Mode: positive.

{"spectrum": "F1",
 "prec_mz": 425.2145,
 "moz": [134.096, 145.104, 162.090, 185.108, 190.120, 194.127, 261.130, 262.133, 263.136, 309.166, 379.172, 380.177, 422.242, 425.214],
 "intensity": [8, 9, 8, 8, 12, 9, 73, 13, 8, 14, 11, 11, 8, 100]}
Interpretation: Mass differences fit C2H6O to 379.172. Fragments with one fitting formula: 134.096 C9H12N+. RT = 2.9 min

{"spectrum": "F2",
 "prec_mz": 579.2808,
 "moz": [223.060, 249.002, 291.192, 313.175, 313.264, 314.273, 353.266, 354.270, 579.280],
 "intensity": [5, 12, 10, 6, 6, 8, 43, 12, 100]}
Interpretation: A weak lead: SQMG 16:0, C25H48O11S, [M+Na]+. This scan alone may not settle the call. Estimated probability 0.69. RT = 4.9 min.
Annotated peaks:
- 579.280 C25H48NaO11S+ (precursor)
- 353.266 C19H38NaO4+
- 291.192 C16H28NaO3+
- 223.060 C11H11O5+

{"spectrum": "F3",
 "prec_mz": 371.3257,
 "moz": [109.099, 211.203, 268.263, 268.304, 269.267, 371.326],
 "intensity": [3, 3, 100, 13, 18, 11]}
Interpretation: Tentative composition C21H43N2O3+. This scan alone may not settle the call. Estimated probability 0.88. RT = 3.8 min.
Annotated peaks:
- 371.326 C21H43N2O3+ (precursor)
- 268.263 C17H34NO+

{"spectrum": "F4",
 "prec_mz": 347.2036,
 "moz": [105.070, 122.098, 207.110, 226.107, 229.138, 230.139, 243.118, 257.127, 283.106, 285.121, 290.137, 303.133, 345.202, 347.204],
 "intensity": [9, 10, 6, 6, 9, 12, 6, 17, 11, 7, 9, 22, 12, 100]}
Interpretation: Fragments with one fitting formula: 105.070 C8H9+. RT = 2.9 min

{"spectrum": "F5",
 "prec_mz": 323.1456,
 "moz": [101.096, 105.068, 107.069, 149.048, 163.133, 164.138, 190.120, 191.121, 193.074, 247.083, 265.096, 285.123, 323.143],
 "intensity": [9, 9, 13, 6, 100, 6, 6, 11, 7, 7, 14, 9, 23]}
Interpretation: Fragments with one fitting formula: 163.133 C8H19O3+, 107.069 C4H11O3+. RT = 2.8 min

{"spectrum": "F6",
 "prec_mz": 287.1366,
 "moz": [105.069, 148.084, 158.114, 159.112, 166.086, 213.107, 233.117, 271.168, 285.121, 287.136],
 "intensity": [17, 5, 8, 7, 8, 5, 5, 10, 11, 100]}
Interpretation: Tentative composition C14H20N2NaO3+. Estimated probability 0.65. RT = 2.9 min.
Annotated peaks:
- 287.136 C14H20N2NaO3+ (precursor)
- 233.117 C14H17O3+ loss of H3N2Na
- 166.086 C9H12NO2+
- 159.112 C7H15N2O2+
- 105.069 C8H9+

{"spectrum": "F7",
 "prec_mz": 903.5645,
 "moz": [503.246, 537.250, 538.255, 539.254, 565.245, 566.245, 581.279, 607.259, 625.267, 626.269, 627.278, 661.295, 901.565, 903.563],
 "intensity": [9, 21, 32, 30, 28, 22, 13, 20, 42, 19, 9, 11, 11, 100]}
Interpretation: [M+H]+ of C55H74N4O7; a weak lead is C=Cc1c(C)c2cc3nc(c4c5nc(cc6[nH]c(cc1[nH]2)c(C)c6CC)C(C)=C5C(=O)OC4(O)C(=O)OC)C(CCC(=O)OCC=C(C)CCCC(C)CCCC(C)CCCC(C)C)C3C or something close to it. This scan alone may not settle the call. Estimated probability 0.57. RT = 1.0 min.
Annotated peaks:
- 903.563 C55H75N4O7+ (precursor)
- 661.295 C40H41N2O7+
- 627.278 C35H39N4O7+
- 625.267 C35H37N4O7+
- 607.259 C35H35N4O6+
- 581.279 C34H37N4O5+
- 565.245 C33H33N4O5+
- 539.254 C33H35N2O5+
- 537.250 C32H33N4O4+
- 503.246 C32H31N4O2+
Possible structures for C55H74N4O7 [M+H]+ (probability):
- C=Cc1c(C)c2cc3nc(c4c5nc(cc6[nH]c(cc1[nH]2)c(C)c6CC)C(C)=C5C(=O)OC4(O)C(=O)OC)C(CCC(=O)OCC=C(C)CCCC(C)CCCC(C)CCCC(C)C)C3C, p=57%
- none of these, p=43%

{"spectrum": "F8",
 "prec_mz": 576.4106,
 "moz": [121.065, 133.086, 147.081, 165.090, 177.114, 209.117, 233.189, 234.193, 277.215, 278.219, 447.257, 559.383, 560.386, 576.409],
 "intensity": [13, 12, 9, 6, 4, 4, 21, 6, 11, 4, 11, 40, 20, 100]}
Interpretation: [M+NH4]+ of C30H54O9, probably Anapoe-X-114, CC(C)(C)CC(C)(C)c1ccc(OCCOCCOCCOCCOCCOCCOCCOCCO)cc1. Likely class: Benzene and substituted derivatives. Estimated probability 0.73. RT = 5.4 min.
Annotated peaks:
- 576.409 C30H58NO9+ (precursor)
- 559.383 C30H55O9+ loss of NH3
- 447.257 C22H39O9+ from *c1ccc(OCCOCCOCCOCCOCCOCCOCCOCCO)cc1
- 277.215 C18H29O2+ from *CCOCCOc1ccc(C(C)(C)CC(C)(C)C)cc1
- 233.189 C16H25O+ from *CCOc1ccc(C(C)(C)CC(C)(C)C)cc1
- 209.117 C12H17O3+
- 165.090 C10H13O2+
- 147.081 C10H11O+
- 133.086 C6H13O3+ from *CCOCCOCCO
- 121.065 C8H9O+
Possible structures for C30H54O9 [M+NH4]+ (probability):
- Anapoe-X-114, CC(C)(C)CC(C)(C)c1ccc(OCCOCCOCCOCCOCCOCCOCCOCCO)cc1, p=73%
- CCCCCCCCc1ccc(OCCOCCOCCOCCOCCOCCOCCOCCO)cc1, p=4%
- none of these, p=23%

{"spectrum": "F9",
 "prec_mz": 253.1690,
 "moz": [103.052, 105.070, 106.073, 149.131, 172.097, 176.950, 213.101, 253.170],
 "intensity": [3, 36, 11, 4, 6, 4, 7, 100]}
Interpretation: C17H21N2+; most likely C17H20N2 as [M+H]+. No structure assigned. This scan alone may not settle the call. Estimated probability 0.77. RT = 2.9 min.
Annotated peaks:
- 253.170 C17H21N2+ (precursor)
- 149.131 C11H17+
- 105.070 C8H9+
Possible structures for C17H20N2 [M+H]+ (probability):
- N,N'-bis(2,4-dimethylphenyl)methanimidamide, Cc1ccc(N=CNc2ccc(C)cc2C)c(C)c1, p=15%
- none of these, p=85%

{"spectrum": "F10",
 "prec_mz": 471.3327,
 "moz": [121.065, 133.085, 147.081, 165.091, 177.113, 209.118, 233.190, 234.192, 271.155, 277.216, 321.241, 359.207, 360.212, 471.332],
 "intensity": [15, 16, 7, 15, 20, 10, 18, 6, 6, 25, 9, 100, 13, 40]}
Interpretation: [M+H]+ of C26H46O7; best candidate, uncertain: CC(C)(C)CC(C)(C)c1ccc(OCCOCCOCCOCCOCCOCCO)cc1. Estimated probability 0.60. RT = 5.5 min.
Annotated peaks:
- 471.332 C26H47O7+ (precursor)
- 359.207 C18H31O7+
- 321.241 C20H33O3+
- 277.216 C18H29O2+
- 271.155 C14H23O5+
- 233.190 C16H25O+
- 209.118 C12H17O3+
- 165.091 C10H13O2+
- 147.081 C10H11O+
- 121.065 C8H9O+
Possible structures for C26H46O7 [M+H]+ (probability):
- CC(C)(C)CC(C)(C)c1ccc(OCCOCCOCCOCCOCCOCCO)cc1, p=60%
- none of these, p=40%

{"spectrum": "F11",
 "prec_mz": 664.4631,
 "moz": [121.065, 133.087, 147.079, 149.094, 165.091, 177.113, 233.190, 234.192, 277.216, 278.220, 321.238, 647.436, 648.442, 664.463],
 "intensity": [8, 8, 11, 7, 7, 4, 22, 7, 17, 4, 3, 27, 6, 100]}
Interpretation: [M+NH4]+ of C34H62O11; best candidate, uncertain: Oxtoxynol-10, CC(C)(C)CC(C)(C)c1ccc(OCCOCCOCCOCCOCCOCCOCCOCCOCCOCCO)cc1. Estimated probability 0.59. RT = 5.4 min.
Annotated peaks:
- 664.463 C34H66NO11+ (precursor)
- 647.436 C34H63O11+ loss of NH3
- 277.216 C18H29O2+
- 233.190 C16H25O+
- 177.113 C8H17O4+
- 165.091 C10H13O2+
- 147.079 C10H11O+
- 133.087 C6H13O3+
- 121.065 C8H9O+
Possible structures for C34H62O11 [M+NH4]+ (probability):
- Oxtoxynol-10, CC(C)(C)CC(C)(C)c1ccc(OCCOCCOCCOCCOCCOCCOCCOCCOCCOCCO)cc1, p=59%
- CCCCCCCCc1ccc(OCCOCCOCCOCCOCCOCCOCCOCCOCCOCCO)cc1, p=10%
- CCCCCC(C)(C)c1ccc(OCCOCCOCCOCCOCCOCCOCCOCCOCCOCCO)cc1, p=4%
- none of these, p=27%

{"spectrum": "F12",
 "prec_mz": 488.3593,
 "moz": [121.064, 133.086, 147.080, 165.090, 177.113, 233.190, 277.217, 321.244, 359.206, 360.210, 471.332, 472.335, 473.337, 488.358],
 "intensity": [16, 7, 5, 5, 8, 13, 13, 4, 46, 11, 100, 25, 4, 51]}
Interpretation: [M+NH4]+ of C26H46O7, probably CC(C)(C)CC(C)(C)c1ccc(OCCOCCOCCOCCOCCOCCO)cc1. Likely class: Benzene and substituted derivatives. Estimated probability 0.76. RT = 5.5 min.
Annotated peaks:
- 488.358 C26H50NO7+ (precursor)
- 471.332 C26H47O7+ loss of NH3
- 359.206 C18H31O7+ from *c1ccc(OCCOCCOCCOCCOCCOCCO)cc1
- 233.190 C16H25O+ from *CCOc1ccc(C(C)(C)CC(C)(C)C)cc1
- 165.090 C10H13O2+
- 147.080 C10H11O+
- 121.064 C8H9O+
Possible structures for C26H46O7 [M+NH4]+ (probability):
- CC(C)(C)CC(C)(C)c1ccc(OCCOCCOCCOCCOCCOCCO)cc1, p=76%
- none of these, p=24%

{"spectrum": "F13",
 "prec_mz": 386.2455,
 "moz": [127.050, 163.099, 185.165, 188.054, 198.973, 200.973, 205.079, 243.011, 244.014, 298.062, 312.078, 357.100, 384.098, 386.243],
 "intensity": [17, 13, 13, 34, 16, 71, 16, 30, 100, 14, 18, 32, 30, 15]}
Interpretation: Fragments with one fitting formula: 127.050 C5H7N2O2+. RT = 3.0 min

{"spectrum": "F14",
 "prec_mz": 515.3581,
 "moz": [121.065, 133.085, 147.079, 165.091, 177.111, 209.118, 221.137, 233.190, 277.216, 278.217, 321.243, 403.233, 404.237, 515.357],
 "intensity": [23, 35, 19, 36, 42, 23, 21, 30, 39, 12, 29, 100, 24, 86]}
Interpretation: [M+H]+ of C28H50O8; best candidate, uncertain: CC(C)(C)CC(C)(C)c1ccc(OCCOCCOCCOCCOCCOCCOCCO)cc1. Likely class: Benzene and substituted derivatives. Estimated probability 0.63. RT = 5.5 min.
Annotated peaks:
- 515.357 C28H51O8+ (precursor)
- 403.233 C20H35O8+
- 321.243 C20H33O3+
- 277.216 C18H29O2+
- 233.190 C16H25O+
- 209.118 C12H17O3+
- 165.091 C10H13O2+
- 147.079 C10H11O+
- 121.065 C8H9O+
Possible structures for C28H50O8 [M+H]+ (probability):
- CC(C)(C)CC(C)(C)c1ccc(OCCOCCOCCOCCOCCOCCOCCO)cc1, p=63%
- none of these, p=37%

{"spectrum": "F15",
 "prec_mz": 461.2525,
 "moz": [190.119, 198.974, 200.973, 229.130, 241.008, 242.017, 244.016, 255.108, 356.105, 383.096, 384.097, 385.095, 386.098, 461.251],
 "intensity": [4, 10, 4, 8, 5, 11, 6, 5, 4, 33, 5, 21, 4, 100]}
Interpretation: Ion formula C25H34N4NaO3+; adduct and structure open. This ion alone may not settle the call. RT = 3.0 min

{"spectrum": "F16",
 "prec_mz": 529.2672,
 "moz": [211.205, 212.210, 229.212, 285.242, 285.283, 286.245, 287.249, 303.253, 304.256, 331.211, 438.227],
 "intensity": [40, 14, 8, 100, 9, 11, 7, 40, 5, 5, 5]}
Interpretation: A weak lead: SQMG 14:0, C23H44O11S, [M+H]+. Estimated probability 0.64. RT = 3.8 min.
Annotated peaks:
- 303.253 C17H35O4+
- 285.242 C17H33O3+
- 211.205 C14H27O+

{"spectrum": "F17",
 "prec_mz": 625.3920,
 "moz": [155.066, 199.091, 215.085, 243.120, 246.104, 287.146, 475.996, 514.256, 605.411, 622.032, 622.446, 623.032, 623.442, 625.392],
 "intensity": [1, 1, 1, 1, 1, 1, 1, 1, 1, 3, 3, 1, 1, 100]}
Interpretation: Tentative composition C32H58NaO10+. RT = 5.4 min

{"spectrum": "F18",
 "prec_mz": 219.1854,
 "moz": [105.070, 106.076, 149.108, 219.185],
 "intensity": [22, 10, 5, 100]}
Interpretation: C14H23N2+; most likely C14H22N2 as [M+H]+. No structure assigned. Likely class: Benzene and substituted derivatives. Estimated probability 0.88. RT = 2.9 min.
Annotated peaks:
- 219.185 C14H23N2+ (precursor)
- 149.108 C9H13N2+ loss of C5H10
- 105.070 C8H9+

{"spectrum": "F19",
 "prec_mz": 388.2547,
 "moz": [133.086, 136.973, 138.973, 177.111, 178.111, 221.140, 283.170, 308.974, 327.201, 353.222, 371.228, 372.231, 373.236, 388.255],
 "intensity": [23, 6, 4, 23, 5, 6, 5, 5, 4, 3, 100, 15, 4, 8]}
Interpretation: Tentative composition C16H38NO9+. This ion alone may not settle the call. Estimated probability 0.81. RT = 2.6 min.
Annotated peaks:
- 388.255 C16H38NO9+ (precursor)
- 371.228 C16H35O9+ loss of NH3
- 133.086 C6H13O3+

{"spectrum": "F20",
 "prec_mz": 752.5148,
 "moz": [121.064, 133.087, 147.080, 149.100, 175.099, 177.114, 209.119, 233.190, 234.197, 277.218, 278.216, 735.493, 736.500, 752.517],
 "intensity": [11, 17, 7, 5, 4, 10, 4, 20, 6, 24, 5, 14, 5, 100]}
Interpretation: Ion formula C38H74NO13+; adduct and structure open. Estimated probability 0.99. RT = 5.3 min.
Annotated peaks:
- 752.517 C38H74NO13+ (precursor)
- 735.493 C38H71O13+ loss of NH3
- 234.197 C16H26O+•
- 233.190 C16H25O+
- 209.119 C15H15N+•
- 177.114 C11H15NO+•
- 175.099 C11H13NO+•
- 147.080 C10H11O+
- 121.064 C8H9O+

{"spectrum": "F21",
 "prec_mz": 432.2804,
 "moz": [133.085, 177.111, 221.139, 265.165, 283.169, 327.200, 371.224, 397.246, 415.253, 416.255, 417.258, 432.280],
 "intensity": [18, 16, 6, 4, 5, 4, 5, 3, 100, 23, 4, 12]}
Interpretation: [M+NH4]+ of C18H38O10, probably Nonaethylene glycol, OCCOCCOCCOCCOCCOCCOCCOCCOCCO. Estimated probability 0.86. RT = 2.6 min.
Annotated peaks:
- 432.280 C18H42NO10+ (precursor)
- 415.253 C18H39O10+ loss of NH3
- 327.200 C14H31O8+ from *OCCOCCOCCOCCOCCOCCOCCO
- 221.139 C10H21O5+ from *CCOCCOCCOCCOCCO
- 177.111 C8H17O4+ from *CCOCCOCCOCCO
- 133.085 C6H13O3+ from *CCOCCOCCO
Possible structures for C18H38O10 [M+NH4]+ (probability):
- Nonaethylene glycol, OCCOCCOCCOCCOCCOCCOCCOCCOCCO, p=86%
- none of these, p=14%

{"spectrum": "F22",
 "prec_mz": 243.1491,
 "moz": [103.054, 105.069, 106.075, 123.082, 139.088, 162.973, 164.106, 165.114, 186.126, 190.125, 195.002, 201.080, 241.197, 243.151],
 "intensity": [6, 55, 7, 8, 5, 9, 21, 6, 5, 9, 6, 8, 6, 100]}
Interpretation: C15H19N2O+; most likely C15H18N2O as [M+H]+. No structure assigned. This scan alone may not settle the call. Estimated probability 0.80. RT = 2.8 min.
Annotated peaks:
- 243.151 C15H19N2O+ (precursor)
- 165.114 C10H15NO+•
- 164.106 C10H14NO+ loss of C5H5N
- 105.069 C8H9+
- 103.054 C8H7+

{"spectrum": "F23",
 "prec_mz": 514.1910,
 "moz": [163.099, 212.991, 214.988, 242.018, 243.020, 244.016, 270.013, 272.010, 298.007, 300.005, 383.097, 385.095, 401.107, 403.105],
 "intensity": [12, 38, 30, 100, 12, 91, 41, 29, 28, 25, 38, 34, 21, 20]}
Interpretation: C23H37BrN3O5+; most likely C23H36BrN3O5 as [M+H]+. No structure assigned. Estimated probability 0.79. RT = 2.9 min.
Annotated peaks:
- 401.107 C17H26BrN2O4+
- 383.097 C17H24BrN2O3+
- 298.007 C12H13BrNO3+
- 212.991 C9H10BrO+
- 163.099 C10H13NO+•

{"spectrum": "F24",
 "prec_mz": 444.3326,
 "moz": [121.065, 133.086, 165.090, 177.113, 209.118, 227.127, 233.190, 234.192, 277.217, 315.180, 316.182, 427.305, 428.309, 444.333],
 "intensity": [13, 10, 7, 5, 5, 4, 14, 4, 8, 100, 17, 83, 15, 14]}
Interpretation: [M+NH4]+ of C24H42O6, probably CC(C)(C)CC(C)(C)c1ccc(OCCOCCOCCOCCOCCO)cc1. Likely class: Benzene and substituted derivatives. Estimated probability 0.74. RT = 5.5 min.
Annotated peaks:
- 444.333 C24H46NO6+ (precursor)
- 427.305 C24H43O6+ loss of NH3
- 315.180 C16H27O6+ from *c1ccc(OCCOCCOCCOCCOCCO)cc1
- 233.190 C16H25O+ from *CCOc1ccc(C(C)(C)CC(C)(C)C)cc1
- 227.127 C12H19O4+
- 209.118 C12H17O3+
- 165.090 C10H13O2+
- 121.065 C8H9O+
Possible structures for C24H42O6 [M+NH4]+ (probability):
- CC(C)(C)CC(C)(C)c1ccc(OCCOCCOCCOCCOCCO)cc1, p=74%
- CCCCCC(C)(C)c1ccc(OCCOCCOCCOCCOCCO)cc1, p=5%
- none of these, p=21%

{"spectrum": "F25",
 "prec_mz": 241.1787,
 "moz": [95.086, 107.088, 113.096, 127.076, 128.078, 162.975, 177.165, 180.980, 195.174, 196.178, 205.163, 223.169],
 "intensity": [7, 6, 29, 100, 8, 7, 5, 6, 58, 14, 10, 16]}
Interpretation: C14H25O3+; most likely C14H24O3 as [M+H]+. No structure assigned. Estimated probability 0.76. RT = 3.7 min.
Annotated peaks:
- 223.169 C14H23O2+ loss of H2O
- 195.174 C13H23O+ loss of CH2O2
- 127.076 C7H11O2+
- 113.096 C7H13O+
- 95.086 C7H11+

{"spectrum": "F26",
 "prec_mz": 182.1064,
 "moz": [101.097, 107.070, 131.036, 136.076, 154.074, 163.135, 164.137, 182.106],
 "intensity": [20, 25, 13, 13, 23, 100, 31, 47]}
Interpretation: Mass differences fit C2H4 to 154.074. Fragments with one fitting formula: 136.076 C8H10NO+, 101.097 C6H13O+. RT = 2.8 min

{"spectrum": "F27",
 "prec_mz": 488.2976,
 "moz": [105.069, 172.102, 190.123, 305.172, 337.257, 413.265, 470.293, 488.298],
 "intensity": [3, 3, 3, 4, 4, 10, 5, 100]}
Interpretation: Ion formula C26H43NNaO6+; adduct and structure open. Likely class: Steroids and steroid derivatives. Estimated probability 0.94. RT = 3.0 min.
Annotated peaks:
- 488.298 C26H43NNaO6+ (precursor)
- 413.265 C24H38NaO4+ loss of C2H5NO2
- 337.257 C17H37O6+
- 305.172 C16H26NaO4+
- 190.123 C12H16NO+
- 105.069 C8H9+
Possible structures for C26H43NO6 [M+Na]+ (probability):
- CC(CCC(=O)NCC(=O)O)C1CCC2C3CC(O)C4CC(O)CCC4(C)C3CC(O)C12C, p=12%
- CC(CCC(=O)NCC(=O)O)C1CCC2C3(O)CCC4CC(O)CCC4(C)C3CC(O)C12C, p=6%
- glycohyocholic acid, CC(CCC(=O)NCC(=O)O)C1CCC2C3C(O)C(O)C4CC(O)CCC4(C)C3CCC12C, p=5%
- none of these, p=77%

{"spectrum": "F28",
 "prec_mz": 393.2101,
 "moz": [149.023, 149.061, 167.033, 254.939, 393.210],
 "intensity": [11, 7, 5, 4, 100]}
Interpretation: [M+Na]+ of C16H34O9, probably Octaethylene glycol, OCCOCCOCCOCCOCCOCCOCCOCCO. Likely class: Organooxygen compounds. This ion alone may not settle the call. Estimated probability 0.83. RT = 2.6 min.
Annotated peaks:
- 393.210 C16H34NaO9+ (precursor)
- 167.033 C8H7O4+
- 149.023 C8H5O3+

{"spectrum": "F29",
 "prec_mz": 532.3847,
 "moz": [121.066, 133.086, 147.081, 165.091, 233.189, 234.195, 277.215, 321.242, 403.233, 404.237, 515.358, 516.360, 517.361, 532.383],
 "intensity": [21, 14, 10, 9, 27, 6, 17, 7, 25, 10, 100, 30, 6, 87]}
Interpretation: [M+NH4]+ of C28H50O8, probably CC(C)(C)CC(C)(C)c1ccc(OCCOCCOCCOCCOCCOCCOCCO)cc1. Likely class: Benzene and substituted derivatives. Estimated probability 0.75. RT = 5.5 min.
Annotated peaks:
- 532.383 C28H54NO8+ (precursor)
- 515.358 C28H51O8+ loss of NH3
- 403.233 C20H35O8+ from *c1ccc(OCCOCCOCCOCCOCCOCCOCCO)cc1
- 277.215 C18H29O2+ from *CCOCCOc1ccc(C(C)(C)CC(C)(C)C)cc1
- 233.189 C16H25O+ from *CCOc1ccc(C(C)(C)CC(C)(C)C)cc1
- 165.091 C10H13O2+
- 147.081 C10H11O+
- 121.066 C8H9O+
Possible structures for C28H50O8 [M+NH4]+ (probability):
- CC(C)(C)CC(C)(C)c1ccc(OCCOCCOCCOCCOCCOCCOCCO)cc1, p=75%
- CCCCCC(C)(C)c1ccc(OCCOCCOCCOCCOCCOCCOCCO)cc1, p=4%
- none of these, p=21%

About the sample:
Organism: Cyanobacteria
Instrument: maXis
Title: Cyanobacteria Plate 32 33 34
